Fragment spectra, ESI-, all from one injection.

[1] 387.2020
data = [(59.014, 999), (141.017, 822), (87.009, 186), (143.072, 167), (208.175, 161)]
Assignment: Tentative composition C19H31O8-. The spectrum may be mixed. tR 1089 s. CE 30.
Peaks:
m/z 143.072 C7H11O3-
m/z 87.009 C3H3O3-
m/z 59.014 C2H3O2-

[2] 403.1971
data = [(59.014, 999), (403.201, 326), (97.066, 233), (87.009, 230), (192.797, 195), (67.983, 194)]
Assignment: Ion formula C19H31O9-; adduct and structure open. This scan alone may not settle the call. The spectrum may be mixed. tR 1089 s. CE 30.
Peaks:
m/z 403.201 C19H31O9- precursor
m/z 97.066 C6H9O-
m/z 87.009 C3H3O3-
m/z 59.014 C2H3O2-

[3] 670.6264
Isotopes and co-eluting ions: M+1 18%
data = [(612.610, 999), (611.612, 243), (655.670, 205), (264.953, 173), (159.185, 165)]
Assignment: Likely inorganic or metal-containing ion. tR 1089 s. CE 30.

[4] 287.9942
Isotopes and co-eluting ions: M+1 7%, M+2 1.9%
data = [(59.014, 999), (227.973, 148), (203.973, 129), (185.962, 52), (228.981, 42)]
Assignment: Precursor loses C2H4O2 to 227.973. Tentative formulas, best first: C8H8N3O5P2- (91% of fragment height); C6H11NO8PS- (95% of fragment height). Top candidate: [M-H]- of C8H9N3O5P2. Assuming C8H8N3O5P2-: fragments: 227.973 C6H4N3O3P2-, 203.973 C4H4N3O3P2-, 59.014 C2H3O2-. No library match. tR 1090 s. CE 30.

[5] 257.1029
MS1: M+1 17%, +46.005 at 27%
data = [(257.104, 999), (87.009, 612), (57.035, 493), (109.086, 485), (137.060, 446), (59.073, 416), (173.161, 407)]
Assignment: Tentative composition C12H17O6-. tR 1090 s. CE 30.
Peaks:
m/z 257.104 C12H17O6- precursor
m/z 137.060 C8H9O2-
m/z 87.009 C3H3O3-
m/z 57.035 C3H5O-

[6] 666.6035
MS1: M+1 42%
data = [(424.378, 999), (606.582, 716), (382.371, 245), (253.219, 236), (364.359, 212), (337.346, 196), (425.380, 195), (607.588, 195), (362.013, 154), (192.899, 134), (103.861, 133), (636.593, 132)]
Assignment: Ion formula C41H80NO5-; adduct and structure open. tR 1090 s. CE 30.

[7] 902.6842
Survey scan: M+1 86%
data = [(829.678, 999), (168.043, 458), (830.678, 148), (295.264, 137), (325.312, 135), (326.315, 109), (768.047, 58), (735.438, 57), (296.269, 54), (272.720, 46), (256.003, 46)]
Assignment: Ion formula C50H97NO10P-; adduct and structure open. tR 1090 s. CE 30.

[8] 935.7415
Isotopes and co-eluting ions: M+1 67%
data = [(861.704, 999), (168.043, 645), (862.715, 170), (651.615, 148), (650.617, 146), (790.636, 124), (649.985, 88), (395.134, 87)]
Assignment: Tentative composition C51H104N2O10P-. tR 1090 s. CE 30.
Peaks:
m/z 861.704 C48H98N2O8P-
m/z 168.043 C4H11NO4P-

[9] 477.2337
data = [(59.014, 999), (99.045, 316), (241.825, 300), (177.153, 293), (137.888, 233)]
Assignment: Tentative composition C22H37O11-. The spectrum may be mixed. tR 1091 s. CE 30.
Peaks:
m/z 99.045 C5H7O2-
m/z 59.014 C2H3O2-

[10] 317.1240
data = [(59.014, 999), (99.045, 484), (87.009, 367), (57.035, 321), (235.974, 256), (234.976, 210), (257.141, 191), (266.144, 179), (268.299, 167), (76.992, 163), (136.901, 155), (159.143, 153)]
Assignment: Ion formula C14H21O8-; adduct and structure open. This scan alone may not settle the call. The spectrum may be mixed. tR 1091 s. CE 30.
Peaks:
m/z 99.045 C5H7O2-
m/z 87.009 C3H3O3-
m/z 59.014 C2H3O2-
m/z 57.035 C3H5O-

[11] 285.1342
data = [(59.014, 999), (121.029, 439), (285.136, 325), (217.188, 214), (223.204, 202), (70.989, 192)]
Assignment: Tentative composition C14H21O6-. The spectrum may be mixed. tR 1091 s. CE 30.
Peaks:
m/z 285.136 C14H21O6- precursor
m/z 121.029 C7H5O2-
m/z 59.014 C2H3O2-

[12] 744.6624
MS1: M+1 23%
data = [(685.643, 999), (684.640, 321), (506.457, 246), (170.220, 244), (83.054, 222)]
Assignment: Tentative composition C44H88NO7-. The selected precursor is its M+2 isotope peak. tR 1091 s. CE 30.

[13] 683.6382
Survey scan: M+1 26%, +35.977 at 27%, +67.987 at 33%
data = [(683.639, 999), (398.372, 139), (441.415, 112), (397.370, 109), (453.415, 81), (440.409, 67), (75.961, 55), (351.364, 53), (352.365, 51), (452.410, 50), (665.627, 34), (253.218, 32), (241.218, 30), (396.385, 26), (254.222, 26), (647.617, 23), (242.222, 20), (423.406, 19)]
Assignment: Ion formula C42H84NO5-; adduct and structure open. The selected precursor is its M+1 isotope peak. tR 1091 s. CE 30.

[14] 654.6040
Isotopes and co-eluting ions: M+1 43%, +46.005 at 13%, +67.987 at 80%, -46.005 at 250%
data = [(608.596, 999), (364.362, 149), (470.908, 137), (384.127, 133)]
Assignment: Ion formula C40H80NO5-; adduct and structure open. tR 1092 s. CE 30.

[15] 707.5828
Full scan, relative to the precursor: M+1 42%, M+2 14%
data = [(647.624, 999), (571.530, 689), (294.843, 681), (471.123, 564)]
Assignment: Tentative composition C43H79O7-. This scan alone may not settle the call. Much of the strong signal is not assigned to this ion. tR 1092 s. CE 30.

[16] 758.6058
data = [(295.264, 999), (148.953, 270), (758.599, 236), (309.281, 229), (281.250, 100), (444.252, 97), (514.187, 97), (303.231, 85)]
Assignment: Tentative composition C43H85NO7P-. The spectrum may be mixed. tR 1092 s. CE 30.
Peaks:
m/z 758.599 C43H85NO7P- precursor
m/z 295.264 C19H35O2-

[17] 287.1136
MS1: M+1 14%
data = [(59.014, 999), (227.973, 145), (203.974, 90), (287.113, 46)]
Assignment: Tentative composition C13H19O7-. tR 1092 s. CE 30.
Peaks:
m/z 287.113 C13H19O7- precursor
m/z 59.014 C2H3O2-

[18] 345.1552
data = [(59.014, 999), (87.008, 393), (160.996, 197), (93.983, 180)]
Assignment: Tentative composition C16H25O8-. The spectrum may be mixed. tR 1092 s. CE 30.
Peaks:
m/z 87.008 C3H3O3-
m/z 59.014 C2H3O2-

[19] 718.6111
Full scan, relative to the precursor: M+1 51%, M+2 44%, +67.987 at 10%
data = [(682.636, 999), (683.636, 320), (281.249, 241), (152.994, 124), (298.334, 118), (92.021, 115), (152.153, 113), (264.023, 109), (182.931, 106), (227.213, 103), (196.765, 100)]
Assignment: [M+Cl]- of Cer 42:0;O4, C42H85NO5. This scan alone may not settle the call. tR 1092 s. CE 30.
Peaks:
m/z 682.636 C42H84NO5-
m/z 281.249 C18H33O2-

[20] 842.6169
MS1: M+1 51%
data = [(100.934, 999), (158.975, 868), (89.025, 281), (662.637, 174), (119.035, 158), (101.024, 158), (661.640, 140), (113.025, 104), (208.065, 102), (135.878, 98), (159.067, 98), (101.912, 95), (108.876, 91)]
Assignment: No formula scored well. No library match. tR 1092 s. CE 30.

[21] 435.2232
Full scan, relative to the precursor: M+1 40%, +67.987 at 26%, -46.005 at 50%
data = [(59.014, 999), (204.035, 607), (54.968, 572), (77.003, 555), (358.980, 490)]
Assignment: Tentative composition C20H35O10-. This scan alone may not settle the call. Much of the strong signal is not assigned to this ion. tR 1092 s. CE 30.

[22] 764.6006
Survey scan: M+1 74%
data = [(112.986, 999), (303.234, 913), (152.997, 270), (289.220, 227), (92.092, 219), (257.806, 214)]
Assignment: Likely the lipid Cer 41:1;O3 (C41H81NO4, [M+CF3COO]-). This ion alone may not settle the call. tR 1092 s. CE 30.
Peaks:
m/z 303.234 C17H32FO3-
m/z 289.220 C19H28FN-•
m/z 112.986 C2F3O2-

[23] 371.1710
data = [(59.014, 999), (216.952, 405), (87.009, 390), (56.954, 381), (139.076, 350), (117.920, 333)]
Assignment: Ion formula C18H27O8-; adduct and structure open. This scan alone may not settle the call. The spectrum may be mixed. tR 1092 s. CE 30.
Peaks:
m/z 139.076 C8H11O2-
m/z 87.009 C3H3O3-
m/z 59.014 C2H3O2-

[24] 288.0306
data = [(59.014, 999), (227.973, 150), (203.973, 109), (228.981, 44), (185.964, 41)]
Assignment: Tentative formulas, best first: C7H15NO7PS- (90% of fragment height). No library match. The spectrum may be mixed. tR 1093 s. CE 30.

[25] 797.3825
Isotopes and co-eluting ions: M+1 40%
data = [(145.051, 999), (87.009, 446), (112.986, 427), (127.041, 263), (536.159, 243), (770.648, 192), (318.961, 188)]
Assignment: No formula scored well. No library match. tR 1093 s. CE 30.

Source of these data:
Organism or sample type: Caenorhabditis elegans
Mass spectrometer: Thermo Orbitrap ID-X Tribrid
Method: negative mode lipidomics, C18
Time: day 1 adult
Material: whole worms (day 1 adults)
Medium: NGM plates with OP50, 51 mM NaCl
Genotype: wild type
Run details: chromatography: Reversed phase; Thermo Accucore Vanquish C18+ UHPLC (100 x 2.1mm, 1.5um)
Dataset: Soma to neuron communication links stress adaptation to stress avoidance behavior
